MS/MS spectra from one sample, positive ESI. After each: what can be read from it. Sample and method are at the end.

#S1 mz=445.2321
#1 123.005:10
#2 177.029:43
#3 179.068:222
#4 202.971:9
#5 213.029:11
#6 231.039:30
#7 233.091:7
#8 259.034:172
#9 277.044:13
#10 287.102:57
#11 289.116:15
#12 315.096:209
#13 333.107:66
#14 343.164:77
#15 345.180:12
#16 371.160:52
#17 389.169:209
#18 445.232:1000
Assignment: [M+Na]+ of C20H39O7P; best candidate, uncertain: dibutyl 2-dibutoxyphosphorylbutanedioate, CCCCOC(=O)CC(C(=O)OCCCC)P(=O)(OCCCC)OCCCC. Likely class: Organic phosphonic acids and derivatives. (p = 0.54). It comes off at 7.3 min.
Candidates for C20H39O7P [M+Na]+, with the chance of each: dibutyl 2-dibutoxyphosphorylbutanedioate, CCCCOC(=O)CC(C(=O)OCCCC)P(=O)(OCCCC)OCCCC 0.54; CC(C)COC(=O)CC(C(=O)OCC(C)C)P(=O)(OCC(C)C)OCC(C)C (in silico) 0.06; none of these 0.40
Fragment ions: m/z 123.005 C4H4NaO3+; m/z 177.029 C4H11NaO4P+; m/z 179.068 C8H12NaO3+; m/z 213.029 C7H11NaO4P+; m/z 231.039 C7H13NaO5P+; m/z 259.034 C8H13NaO6P+; m/z 277.044 C8H15NaO7P+; m/z 287.102 C11H21NaO5P+; m/z 315.096 C12H21NaO6P+; m/z 333.107 C12H23NaO7P+; m/z 343.164 C15H29NaO5P+; m/z 345.180 C15H31NaO5P+; m/z 371.160 C16H29NaO6P+ (loss of C4H10O); m/z 389.169 C16H31NaO7P+ (loss of C4H8); m/z 445.232 C20H39NaO7P+ (precursor)

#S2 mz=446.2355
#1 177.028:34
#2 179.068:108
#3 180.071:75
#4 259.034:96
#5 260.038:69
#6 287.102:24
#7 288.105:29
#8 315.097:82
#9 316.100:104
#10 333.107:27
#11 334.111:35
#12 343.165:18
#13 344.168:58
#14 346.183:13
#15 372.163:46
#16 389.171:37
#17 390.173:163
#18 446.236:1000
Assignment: The ion is C20H39NaO7P+. What was isolated is the M+1 isotope of that ion. It comes off at 7.3 min.

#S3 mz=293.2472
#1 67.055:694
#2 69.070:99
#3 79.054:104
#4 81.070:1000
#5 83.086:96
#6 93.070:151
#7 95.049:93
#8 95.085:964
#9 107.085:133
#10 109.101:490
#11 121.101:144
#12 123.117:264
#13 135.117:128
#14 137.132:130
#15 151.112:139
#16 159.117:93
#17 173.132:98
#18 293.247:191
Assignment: Tentatively the lipid FA 18:3 methyl ester (C19H32O2, [M+H]+). (p = 0.59). It comes off at 7.3 min.
Fragment ions: m/z 67.055 C5H7+; m/z 69.070 C5H9+; m/z 79.054 C6H7+; m/z 81.070 C6H9+; m/z 83.086 C6H11+; m/z 93.070 C7H9+; m/z 95.049 C6H7O+; m/z 95.085 C7H11+; m/z 107.085 C8H11+; m/z 109.101 C8H13+; m/z 123.117 C9H15+; m/z 135.117 C10H15+; m/z 137.132 C10H17+; m/z 151.112 C10H15O+; m/z 159.117 C12H15+; m/z 293.247 C19H33O2+ (precursor)

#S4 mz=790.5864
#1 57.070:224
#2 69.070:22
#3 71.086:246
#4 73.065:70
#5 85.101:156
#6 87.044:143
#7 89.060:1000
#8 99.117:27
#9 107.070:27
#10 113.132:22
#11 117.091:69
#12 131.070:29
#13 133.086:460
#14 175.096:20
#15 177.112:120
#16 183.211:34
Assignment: Ion C39H84NO14+, likely [M+NH4]+ of C39H80O14; structure open. Likely class: Organooxygen compounds. (p = 0.90). It comes off at 7.3 min.
Candidates for C39H80O14 [M+NH4]+, with the chance of each: CCCCCCCCCCCCCOCCOCCOCCOCCOCCOCCOCCOCCOCCOCCOCCOCCOCCO 0.26; CC(C)CCCCCCCCCCOCCOCCOCCOCCOCCOCCOCCOCCOCCOCCOCCOCCOCCO 0.05; none of these 0.69
Fragment ions: m/z 57.070 C4H9+; m/z 71.086 C5H11+; m/z 73.065 C4H9O+; m/z 85.101 C6H13+; m/z 87.044 C4H7O2+; m/z 89.060 C4H9O2+; m/z 117.091 C6H13O2+; m/z 133.086 C6H13O3+; m/z 177.112 C8H17O4+

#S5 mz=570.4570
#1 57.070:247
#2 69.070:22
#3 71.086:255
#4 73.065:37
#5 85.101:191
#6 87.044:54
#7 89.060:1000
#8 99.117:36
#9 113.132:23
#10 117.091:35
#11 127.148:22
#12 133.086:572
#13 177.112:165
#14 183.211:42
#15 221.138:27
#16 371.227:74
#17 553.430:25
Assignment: [M+NH4]+ of C29H60O9; a weak lead is CCCCCCCCCCCCCOCCOCCOCCOCCOCCOCCOCCOCCO or something close to it. Likely class: Organooxygen compounds. (p = 0.52). It comes off at 7.4 min.
Candidates for C29H60O9 [M+NH4]+, with the chance of each: CCCCCCCCCCCCCOCCOCCOCCOCCOCCOCCOCCOCCO 0.41; CC(C)CCCCCCCCCCOCCOCCOCCOCCOCCOCCOCCOCCO 0.10; none of these 0.49
Fragment ions: m/z 57.070 C4H9+; m/z 71.086 C5H11+; m/z 85.101 C6H13+; m/z 87.044 C4H7O2+; m/z 89.060 C4H9O2+; m/z 133.086 C6H13O3+; m/z 177.112 C8H17O4+; m/z 183.211 C13H27+; m/z 371.227 C16H35O9+

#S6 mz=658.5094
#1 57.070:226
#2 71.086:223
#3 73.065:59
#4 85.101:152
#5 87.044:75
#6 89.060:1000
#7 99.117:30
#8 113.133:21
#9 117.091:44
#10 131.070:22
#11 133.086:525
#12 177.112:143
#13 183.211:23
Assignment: [M+NH4]+ of C33H68O11; a weak lead is C13-Alcohol-10-ethoxylate, CCCCCCCCCCCCCOCCOCCOCCOCCOCCOCCOCCOCCOCCOCCO or something close to it. (p = 0.53). It comes off at 7.4 min.
Candidates for C33H68O11 [M+NH4]+, with the chance of each: C13-Alcohol-10-ethoxylate, CCCCCCCCCCCCCOCCOCCOCCOCCOCCOCCOCCOCCOCCOCCO 0.38; CC(C)CCCCCCCCCCOCCOCCOCCOCCOCCOCCOCCOCCOCCOCCO 0.04; none of these 0.58
Fragment ions: m/z 57.070 C4H9+; m/z 71.086 C5H11+; m/z 73.065 C4H9O+; m/z 85.101 C6H13+; m/z 87.044 C4H7O2+; m/z 89.060 C4H9O2+; m/z 117.091 C6H13O2+; m/z 133.086 C6H13O3+; m/z 177.112 C8H17O4+

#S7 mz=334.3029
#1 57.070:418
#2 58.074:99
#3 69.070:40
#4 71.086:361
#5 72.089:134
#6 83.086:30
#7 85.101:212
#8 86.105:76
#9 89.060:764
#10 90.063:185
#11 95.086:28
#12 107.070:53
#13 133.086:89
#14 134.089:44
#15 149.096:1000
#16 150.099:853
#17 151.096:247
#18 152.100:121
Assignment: Ion formula probably C19H41O4+. What was isolated is the M+1 isotope of that ion. It comes off at 7.4 min.

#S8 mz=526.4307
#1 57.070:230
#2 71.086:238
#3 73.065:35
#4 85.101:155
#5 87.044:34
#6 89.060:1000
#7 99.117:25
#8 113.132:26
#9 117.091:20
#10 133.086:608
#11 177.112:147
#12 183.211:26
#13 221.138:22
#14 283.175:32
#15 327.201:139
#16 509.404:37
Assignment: [M+NH4]+ of C27H56O8; a weak lead is CCCCCCCCCCCCCOCCOCCOCCOCCOCCOCCOCCO or something close to it. Likely class: Organooxygen compounds. (p = 0.70). It comes off at 7.4 min.
Candidates for C27H56O8 [M+NH4]+, with the chance of each: CCCCCCCCCCCCCOCCOCCOCCOCCOCCOCCOCCO 0.70; CC(C)CCCCCCCCCCOCCOCCOCCOCCOCCOCCOCCO 0.04; none of these 0.26
Fragment ions: m/z 57.070 C4H9+; m/z 71.086 C5H11+; m/z 85.101 C6H13+; m/z 327.201 C14H31O8+

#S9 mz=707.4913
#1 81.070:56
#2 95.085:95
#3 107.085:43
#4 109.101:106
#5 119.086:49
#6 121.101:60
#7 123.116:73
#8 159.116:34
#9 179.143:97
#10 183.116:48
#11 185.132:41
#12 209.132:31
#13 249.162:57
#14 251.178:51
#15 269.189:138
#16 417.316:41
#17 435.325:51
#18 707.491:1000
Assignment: Ion C35H72NaO12+, likely [M+Na]+ of C35H72O12; structure open. Likely class: Organooxygen compounds. This ion alone may not settle the call. (p = 0.79). It comes off at 7.4 min.
Fragment ions: m/z 81.070 C6H9+; m/z 95.085 C7H11+; m/z 107.085 C8H11+; m/z 109.101 C8H13+; m/z 119.086 C9H11+; m/z 123.116 C9H15+; m/z 159.116 C12H15+; m/z 179.143 C12H19O+; m/z 183.116 C14H15+; m/z 185.132 C14H17+; m/z 209.132 C16H17+; m/z 269.189 C19H25O+; m/z 707.491 C35H72NaO12+ (precursor)

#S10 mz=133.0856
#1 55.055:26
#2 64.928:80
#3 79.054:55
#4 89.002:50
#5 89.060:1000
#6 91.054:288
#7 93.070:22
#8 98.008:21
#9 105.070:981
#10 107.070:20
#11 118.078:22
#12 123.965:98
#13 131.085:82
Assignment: The ion is C6H13O3+. Possibly formed in the source. It comes off at 7.4 min.

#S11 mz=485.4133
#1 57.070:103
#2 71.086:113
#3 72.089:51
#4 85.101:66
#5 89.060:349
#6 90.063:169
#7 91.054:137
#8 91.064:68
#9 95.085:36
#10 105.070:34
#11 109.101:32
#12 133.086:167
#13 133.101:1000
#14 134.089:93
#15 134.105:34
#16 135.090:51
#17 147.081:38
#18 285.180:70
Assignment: Low-mass fragments fit 133.101 C10H13+, 133.086 C6H13O3+, 91.054 C7H7+, 89.060 C4H9O2+, 85.101 C6H13+, 71.086 C5H11+, 57.070 C4H9+. Often a marker: 133.086 (polyethylene glycol unit), 89.060 (polyethylene glycol unit); isomers are possible. It comes off at 7.4 min.

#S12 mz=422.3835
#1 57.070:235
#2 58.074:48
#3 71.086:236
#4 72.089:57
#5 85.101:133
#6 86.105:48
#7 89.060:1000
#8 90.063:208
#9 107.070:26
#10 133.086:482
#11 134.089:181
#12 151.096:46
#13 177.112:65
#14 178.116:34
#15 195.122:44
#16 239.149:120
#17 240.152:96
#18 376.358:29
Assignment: [M+NH4]+ of C23H48O5; a weak lead is 2-[2-[2-(2-pentadecoxyethoxy)ethoxy]ethoxy]ethanol, CCCCCCCCCCCCCCCOCCOCCOCCOCCO or something close to it. Likely class: Organooxygen compounds. (p = 0.60). It comes off at 7.4 min.
Candidates for C23H48O5 [M+NH4]+, with the chance of each: 2-[2-[2-(2-pentadecoxyethoxy)ethoxy]ethoxy]ethanol, CCCCCCCCCCCCCCCOCCOCCOCCOCCO 0.60; none of these 0.40
Fragment ions: m/z 57.070 C4H9+; m/z 71.086 C5H11+; m/z 85.101 C6H13+; m/z 151.096 C6H15O4+; m/z 195.122 C8H19O5+

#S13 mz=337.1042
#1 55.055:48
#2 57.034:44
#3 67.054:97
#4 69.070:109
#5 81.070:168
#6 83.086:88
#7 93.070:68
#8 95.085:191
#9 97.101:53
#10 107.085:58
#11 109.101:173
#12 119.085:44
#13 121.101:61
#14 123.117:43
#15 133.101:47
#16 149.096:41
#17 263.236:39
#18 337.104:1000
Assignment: Ion C18H18NaO5+, likely [M+Na]+ of C18H18O5; structure open. (p = 0.76). It comes off at 7.4 min.
Fragment ions: m/z 55.055 C4H7+; m/z 57.034 C3H5O+; m/z 67.054 C5H7+; m/z 69.070 C5H9+; m/z 81.070 C6H9+; m/z 83.086 C6H11+; m/z 93.070 C7H9+; m/z 95.085 C7H11+; m/z 97.101 C7H13+; m/z 107.085 C8H11+; m/z 109.101 C8H13+; m/z 119.085 C9H11+; m/z 133.101 C10H13+; m/z 149.096 C10H13O+; m/z 337.104 C18H18NaO5+ (precursor)

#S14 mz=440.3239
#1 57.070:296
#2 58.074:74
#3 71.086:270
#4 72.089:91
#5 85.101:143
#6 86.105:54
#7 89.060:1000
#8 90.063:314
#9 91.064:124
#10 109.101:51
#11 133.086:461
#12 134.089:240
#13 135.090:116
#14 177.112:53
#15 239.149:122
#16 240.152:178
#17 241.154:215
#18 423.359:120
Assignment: Ion formula probably C29H43O3+. What was isolated is the M+1 isotope of that ion. (p = 0.58). It comes off at 7.4 min.

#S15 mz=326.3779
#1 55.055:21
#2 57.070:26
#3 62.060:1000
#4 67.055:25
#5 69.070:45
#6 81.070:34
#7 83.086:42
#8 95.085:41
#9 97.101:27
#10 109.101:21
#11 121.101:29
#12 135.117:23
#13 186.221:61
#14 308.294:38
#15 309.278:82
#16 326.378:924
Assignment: The ion is C22H48N+. A better scan would help confirm this. It comes off at 7.5 min.

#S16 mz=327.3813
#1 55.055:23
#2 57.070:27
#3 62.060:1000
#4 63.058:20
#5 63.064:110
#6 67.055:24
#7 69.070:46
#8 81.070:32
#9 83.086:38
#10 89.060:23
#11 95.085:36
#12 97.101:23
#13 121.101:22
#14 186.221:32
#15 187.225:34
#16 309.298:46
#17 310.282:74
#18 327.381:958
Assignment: Ion formula probably C22H48N+. What was isolated is the M+1 isotope of that ion. It comes off at 7.5 min.

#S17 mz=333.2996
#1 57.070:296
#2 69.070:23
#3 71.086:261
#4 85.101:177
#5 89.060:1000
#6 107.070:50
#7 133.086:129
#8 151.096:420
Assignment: [M+H]+ of C19H40O4; a weak lead is 2-[2-(2-tridecoxyethoxy)ethoxy]ethanol, CCCCCCCCCCCCCOCCOCCOCCO or something close to it. Likely class: Organooxygen compounds. (p = 0.65). It comes off at 7.5 min.
Candidates for C19H40O4 [M+H]+, with the chance of each: 2-[2-(2-tridecoxyethoxy)ethoxy]ethanol, CCCCCCCCCCCCCOCCOCCOCCO 0.65; 2-[2-[2-(11-methyldodecoxy)ethoxy]ethoxy]ethanol, CC(C)CCCCCCCCCCOCCOCCOCCO 0.04; none of these 0.31
Fragment ions: m/z 57.070 C4H9+; m/z 71.086 C5H11+; m/z 85.101 C6H13+; m/z 107.070 C4H11O3+; m/z 151.096 C6H15O4+

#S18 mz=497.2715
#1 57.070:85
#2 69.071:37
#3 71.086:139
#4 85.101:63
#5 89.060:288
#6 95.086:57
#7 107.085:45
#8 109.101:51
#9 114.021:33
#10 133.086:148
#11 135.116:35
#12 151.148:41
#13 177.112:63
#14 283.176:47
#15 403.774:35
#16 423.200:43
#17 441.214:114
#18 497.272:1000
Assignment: Ion C24H42NaO9+, likely [M+Na]+ of C24H42O9; structure open. A better scan would help confirm this. (p = 0.86). It comes off at 7.5 min.
Fragment ions: m/z 57.070 C4H9+; m/z 69.071 C5H9+; m/z 71.086 C5H11+; m/z 85.101 C6H13+; m/z 89.060 C4H9O2+; m/z 95.086 C7H11+; m/z 107.085 C8H11+; m/z 109.101 C8H13+; m/z 133.086 C6H13O3+; m/z 135.116 C10H15+; m/z 151.148 C11H19+; m/z 177.112 C8H17O4+; m/z 283.176 C12H27O7+; m/z 497.272 C24H42NaO9+ (precursor)

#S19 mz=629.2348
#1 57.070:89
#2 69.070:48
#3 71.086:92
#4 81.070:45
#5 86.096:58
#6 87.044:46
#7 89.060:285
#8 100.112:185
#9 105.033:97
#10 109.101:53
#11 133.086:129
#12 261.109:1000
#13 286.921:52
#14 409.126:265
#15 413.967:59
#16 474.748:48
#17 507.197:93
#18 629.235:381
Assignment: Ion C34H38NaO10+, likely [M+Na]+ of C34H38O10; structure open. (p = 0.79). It comes off at 7.6 min.
Fragment ions: m/z 57.070 C4H9+; m/z 69.070 C5H9+; m/z 71.086 C5H11+; m/z 81.070 C6H9+; m/z 87.044 C4H7O2+; m/z 105.033 C7H5O+; m/z 109.101 C8H13+; m/z 261.109 C13H18NaO4+; m/z 409.126 C21H22NaO7+; m/z 507.197 C27H32NaO8+; m/z 629.235 C34H38NaO10+ (precursor)

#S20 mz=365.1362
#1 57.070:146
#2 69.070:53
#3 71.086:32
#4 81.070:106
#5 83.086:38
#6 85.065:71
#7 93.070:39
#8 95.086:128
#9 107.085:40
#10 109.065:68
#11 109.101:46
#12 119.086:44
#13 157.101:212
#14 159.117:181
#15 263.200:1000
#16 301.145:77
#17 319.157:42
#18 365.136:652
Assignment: Ion formula probably C20H22NaO5+. A better scan would help confirm this. It comes off at 7.6 min.

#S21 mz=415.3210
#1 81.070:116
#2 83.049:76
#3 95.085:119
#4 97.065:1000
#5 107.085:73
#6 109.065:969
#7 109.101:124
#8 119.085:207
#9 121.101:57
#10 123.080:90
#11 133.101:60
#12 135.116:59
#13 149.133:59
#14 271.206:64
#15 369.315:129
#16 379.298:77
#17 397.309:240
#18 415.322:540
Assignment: [M+H]+ of C27H42O3; a weak lead is Delta4-dafachronate, CC(CCCC(C)C1CCC2C3CCC4=CC(=O)CCC4(C)C3CCC12C)C(=O)O or something close to it. Likely class: Steroids and steroid derivatives. (p = 0.51). It comes off at 7.6 min.
Candidates for C27H42O3 [M+H]+, with the chance of each: Delta4-dafachronate, CC(CCCC(C)C1CCC2C3CCC4=CC(=O)CCC4(C)C3CCC12C)C(=O)O 0.35; CC(C)CCCC(C(=O)O)C1CCC2C3CCC4=CC(=O)CCC4(C)C3CCC12C (in silico) 0.05; none of these 0.60
Fragment ions: m/z 81.070 C6H9+; m/z 83.049 C5H7O+; m/z 95.085 C7H11+; m/z 97.065 C6H9O+; m/z 107.085 C8H11+; m/z 109.065 C7H9O+; m/z 109.101 C8H13+; m/z 119.085 C9H11+; m/z 123.080 C8H11O+; m/z 133.101 C10H13+; m/z 135.116 C10H15+; m/z 149.133 C11H17+; m/z 271.206 C19H27O+; m/z 369.315 C26H41O+ (loss of CH2O2); m/z 379.298 C27H39O+ (loss of 2 H2O); m/z 397.309 C27H41O2+ (loss of H2O); m/z 415.322 C27H43O3+ (precursor)

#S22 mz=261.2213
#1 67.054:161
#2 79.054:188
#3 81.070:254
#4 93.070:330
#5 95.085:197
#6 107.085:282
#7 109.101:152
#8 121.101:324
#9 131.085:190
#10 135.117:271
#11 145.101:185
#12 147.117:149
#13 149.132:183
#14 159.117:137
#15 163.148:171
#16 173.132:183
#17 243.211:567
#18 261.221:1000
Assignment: Tentatively the lipid FA 18:3 (C18H30O2, [M+H-H2O]+). (p = 0.54). It comes off at 7.6 min.
Fragment ions: m/z 67.054 C5H7+; m/z 79.054 C6H7+; m/z 81.070 C6H9+; m/z 93.070 C7H9+; m/z 95.085 C7H11+; m/z 107.085 C8H11+; m/z 109.101 C8H13+; m/z 131.085 C10H11+; m/z 135.117 C10H15+; m/z 145.101 C11H13+; m/z 147.117 C11H15+; m/z 149.132 C11H17+; m/z 159.117 C12H15+; m/z 163.148 C12H19+ (loss of C6H10O); m/z 173.132 C13H17+ (loss of C5H12O); m/z 243.211 C18H27+ (loss of H2O); m/z 261.221 C18H29O+ (precursor)

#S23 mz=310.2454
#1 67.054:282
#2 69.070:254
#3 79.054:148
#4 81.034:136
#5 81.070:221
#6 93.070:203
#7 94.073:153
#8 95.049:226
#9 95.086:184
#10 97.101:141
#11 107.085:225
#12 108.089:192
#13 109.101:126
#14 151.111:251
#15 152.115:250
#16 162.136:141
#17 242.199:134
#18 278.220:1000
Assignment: The ion is C19H33O3+. What was isolated is the M+1 isotope of that ion. (p = 0.91). It comes off at 7.7 min.

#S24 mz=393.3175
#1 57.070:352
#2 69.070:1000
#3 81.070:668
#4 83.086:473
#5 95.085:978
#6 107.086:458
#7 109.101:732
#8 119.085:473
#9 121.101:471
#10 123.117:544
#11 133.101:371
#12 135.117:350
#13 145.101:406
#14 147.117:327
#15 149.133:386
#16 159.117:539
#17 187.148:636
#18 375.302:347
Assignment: Low-mass fragments fit 159.117 C12H15+, 149.133 C11H17+, 147.117 C11H15+, 145.101 C11H13+, 135.117 C10H15+, 133.101 C10H13+, 123.117 C9H15+, 119.085 C9H11+, 109.101 C8H13+, 107.086 C8H11+, 95.085 C7H11+, 83.086 C6H11+, 81.070 C6H9+, 69.070 C5H9+. It comes off at 7.7 min.

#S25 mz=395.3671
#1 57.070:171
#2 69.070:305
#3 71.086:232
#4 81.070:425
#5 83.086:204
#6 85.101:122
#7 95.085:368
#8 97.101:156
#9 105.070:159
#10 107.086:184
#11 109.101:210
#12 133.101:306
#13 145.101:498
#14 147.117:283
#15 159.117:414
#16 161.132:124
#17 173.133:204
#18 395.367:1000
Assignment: The ion is C29H47+. Likely class: Steroids and steroid derivatives. A better scan would help confirm this. (p = 0.96). It comes off at 7.7 min.
Fragment ions: m/z 57.070 C4H9+; m/z 69.070 C5H9+; m/z 71.086 C5H11+; m/z 81.070 C6H9+; m/z 83.086 C6H11+; m/z 85.101 C6H13+; m/z 95.085 C7H11+; m/z 97.101 C7H13+; m/z 105.070 C8H9+; m/z 107.086 C8H11+; m/z 109.101 C8H13+; m/z 133.101 C10H13+; m/z 145.101 C11H13+; m/z 147.117 C11H15+; m/z 159.117 C12H15+; m/z 161.132 C12H17+; m/z 173.133 C13H17+; m/z 395.367 C29H47+ (precursor)

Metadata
Source given for the study: environmental samples
Acquired on: Q Exactive
Method: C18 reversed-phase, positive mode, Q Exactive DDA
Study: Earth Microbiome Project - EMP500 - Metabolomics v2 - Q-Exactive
